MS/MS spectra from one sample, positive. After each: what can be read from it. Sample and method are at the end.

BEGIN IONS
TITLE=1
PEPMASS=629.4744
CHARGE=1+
317.172 999 C17H26NaO4+
474.312 386
629.474 201 C37H66NaO6+ (precursor)
418.250 188
530.376 186
586.440 102
57.070 95 C4H9+
233.076 78
362.190 73
81.070 65 C6H9+
95.086 64 C7H11+
59.050 57 C3H7O+
89.060 57
109.101 55 C8H13+
318.176 52
313.273 46 C19H37O3+
71.086 45 C5H11+
475.314 43
69.070 41 C5H9+
87.044 40 C4H7O2+
END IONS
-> Tentative composition C37H66NaO6+. Another ion of the same compound would help confirm this. Eluted at 426 s.

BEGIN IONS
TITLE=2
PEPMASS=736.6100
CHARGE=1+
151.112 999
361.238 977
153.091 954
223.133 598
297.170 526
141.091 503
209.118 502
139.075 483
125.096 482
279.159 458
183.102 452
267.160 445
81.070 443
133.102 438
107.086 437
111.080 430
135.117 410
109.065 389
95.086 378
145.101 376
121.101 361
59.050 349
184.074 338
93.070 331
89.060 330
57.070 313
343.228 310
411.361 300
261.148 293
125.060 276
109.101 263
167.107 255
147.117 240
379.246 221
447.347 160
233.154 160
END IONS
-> Candidate ion formulas, none certain: C44H82NO7+ 0.83. Top candidate: [M+H]+ of C44H81NO7. Assuming C44H82NO7+: fragments: 447.347 C28H47O4+, 361.238 C22H33O4+, 343.228 C22H31O3+, 297.170 C16H25O5+, 279.159 C16H23O4+, 267.160 C15H23O4+, 261.148 C16H21O3+, 233.154 C15H21O2+, 223.133 C13H19O3+, 209.118 C12H17O3+, 183.102 C10H15O3+, 167.107 C10H15O2+, 153.091 C9H13O2+, 151.112 C10H15O+, 147.117 C11H15+, 145.101 C11H13+, 141.091 C8H13O2+, 139.075 C8H11O2+, 135.117 C10H15+, 133.102 C10H13+, 125.060 C7H9O2+, 111.080 C7H11O+, 109.101 C8H13+, 109.065 C7H9O+, 107.086 C8H11+, 95.086 C7H11+, 93.070 C7H9+, 81.070 C6H9+, 59.050 C3H7O+, 57.070 C4H9+. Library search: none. Eluted at 427 s.

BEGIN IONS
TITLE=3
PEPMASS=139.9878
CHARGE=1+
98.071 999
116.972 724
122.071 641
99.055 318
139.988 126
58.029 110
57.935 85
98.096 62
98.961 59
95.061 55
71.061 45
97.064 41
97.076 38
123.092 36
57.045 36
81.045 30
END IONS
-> Reads as inorganic or metal-containing ion. This scan alone may not settle the call. Eluted at 426 s.

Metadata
Species: Homo sapiens
MS platform: Q Exactive
Clinical group: healthy
Material: arm skin
Method: C18 positive ESI, Q Exactive
Extract: ethanol-water (9:1)
Study: Amerindians UrbanizationGradient
Tags: feces, urine, skin, urban
